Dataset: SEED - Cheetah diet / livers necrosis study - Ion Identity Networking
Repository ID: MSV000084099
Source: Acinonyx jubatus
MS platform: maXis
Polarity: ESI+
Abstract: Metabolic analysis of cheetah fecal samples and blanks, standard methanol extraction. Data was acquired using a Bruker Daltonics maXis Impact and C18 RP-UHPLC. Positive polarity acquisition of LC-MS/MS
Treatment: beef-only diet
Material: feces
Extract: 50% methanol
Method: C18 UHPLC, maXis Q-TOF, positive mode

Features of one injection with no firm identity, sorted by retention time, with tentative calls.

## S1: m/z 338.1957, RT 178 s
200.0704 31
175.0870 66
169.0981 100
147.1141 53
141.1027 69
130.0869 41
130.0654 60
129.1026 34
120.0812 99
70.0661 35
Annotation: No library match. Formula: undetermined. Low-mass fragments fit 141.1027 C7H13N2O+, 130.0869 C6H12NO2+, 130.0654 C9H8N+, 129.1026 C6H13N2O+, 120.0812 C8H10N+. Often a marker: 130.0654 (indole methylene), 120.0812 (phenylalanine immonium); isomers are possible.

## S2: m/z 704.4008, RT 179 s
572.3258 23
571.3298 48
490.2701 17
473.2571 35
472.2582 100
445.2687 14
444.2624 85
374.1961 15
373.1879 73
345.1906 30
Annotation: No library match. Formula: undetermined.

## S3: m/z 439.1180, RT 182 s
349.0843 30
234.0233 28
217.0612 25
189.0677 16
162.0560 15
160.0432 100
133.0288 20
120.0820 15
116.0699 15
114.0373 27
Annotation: Ion formula probably C19H23N2O8S+. (p = 0.69).
Assigned peaks: 114.0373 C5H8NS+; 116.0699 C5H10NO2+; 120.0820 C8H10N+; 133.0288 C8H5O2+; 160.0432 C6H10NO2S+; 162.0560 C9H8NO2+; 217.0612 C11H9N2O3+; 234.0233 C11H8NO3S+; 349.0843 C13H19NO8S+•

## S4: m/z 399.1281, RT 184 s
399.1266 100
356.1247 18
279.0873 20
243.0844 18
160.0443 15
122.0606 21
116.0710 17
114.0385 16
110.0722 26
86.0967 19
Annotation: Tentatively Riboflavin, Cc1cc2nc3c(=O)[nH]c(=O)nc-3n(CC(O)C(O)C(O)CO)c2cc1C (C17H20N4O6, [M+Na]+). This ion alone may not settle the call. (p = 0.52).
Assigned peaks: 86.0967 C5H12N+; 110.0722 C5H8N3+; 116.0710 C5H10NO2+; 122.0606 C7H8NO+; 243.0844 C9H16NaO6+ (C8H4N4 lost); 399.1266 C17H20N4NaO6+ precursor

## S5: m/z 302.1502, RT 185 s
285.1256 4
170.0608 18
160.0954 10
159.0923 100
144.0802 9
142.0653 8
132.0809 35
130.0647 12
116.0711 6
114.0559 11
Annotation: [M+H]+ of C16H19N3O3; probably trp-pro, NC(Cc1c[nH]c2ccccc12)C(=O)N1CCCC1C(=O)O or a near isomer. (p = 0.84).
Assigned peaks: 114.0559 C5H8NO2+ (C11H12N2O lost); 116.0711 C5H10NO2+ (C11H10N2O lost); 130.0647 C9H8N+ (C7H12N2O3 lost); 132.0809 C9H10N+ (C7H10N2O3 lost); 142.0653 C10H8N+ (C6H12N2O3 lost); 144.0802 C10H10N+ (C6H10N2O3 lost); 159.0923 C10H11N2+ (C6H9NO3 lost); 170.0608 C11H8NO+ (C5H12N2O2 lost)
Possible structures for C16H19N3O3 [M+H]+ (probability): trp-pro, NC(Cc1c[nH]c2ccccc12)C(=O)N1CCCC1C(=O)O (84%); other (16%)

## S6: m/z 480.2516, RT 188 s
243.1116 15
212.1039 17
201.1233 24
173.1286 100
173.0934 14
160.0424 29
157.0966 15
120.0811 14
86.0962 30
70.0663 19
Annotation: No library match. Formula: undetermined. Low-mass fragments fit 173.1286 C8H17N2O2+, 120.0811 C8H10N+, 86.0962 C5H12N+. Often a marker: 86.0962 (leucine or isoleucine immonium); isomers are possible.

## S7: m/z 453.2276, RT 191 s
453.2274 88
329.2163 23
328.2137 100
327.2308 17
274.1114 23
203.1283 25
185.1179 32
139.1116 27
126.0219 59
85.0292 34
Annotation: Ion C19H37N2O8S+, likely [M+H]+ of C19H36N2O8S; structure open. (p = 0.89).
Assigned peaks: 85.0292 C4H5O2+; 126.0219 C2H8NO3S+; 139.1116 C9H15O+; 185.1179 C10H17O3+; 203.1283 C10H19O4+; 274.1114 C12H20NO4S+ (C7H17NO4 lost); 453.2274 C19H37N2O8S+ precursor
Possible structures for C19H36N2O8S [M+H]+ (probability): C[N+](C)(C)CC(CC(=O)[O-])OC(=O)CCCCCCCCC(=O)NCCS(=O)(=O)O (in silico) (21%); other (79%)

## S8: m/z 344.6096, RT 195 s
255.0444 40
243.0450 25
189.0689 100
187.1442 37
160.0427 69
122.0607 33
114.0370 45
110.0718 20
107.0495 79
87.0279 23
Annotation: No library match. Formula: undetermined. Low-mass fragments fit 122.0607 C7H8NO+, 110.0718 C5H8N3+, 107.0495 C7H7O+. Often a marker: 110.0718 (histidine immonium); isomers are possible.
